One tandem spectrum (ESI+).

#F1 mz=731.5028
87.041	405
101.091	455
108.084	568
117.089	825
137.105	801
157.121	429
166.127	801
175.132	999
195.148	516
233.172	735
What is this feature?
Ion formula probably C41H73NaO7P+. Another ion of the same compound would help confirm this. Much of the strong signal is not assigned to this ion. It comes off at 368 s.

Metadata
Organism: Homo sapiens
Instrument: maXis
Clinical group: healthy
Material: skin
Project: DrugMetabolism
Repository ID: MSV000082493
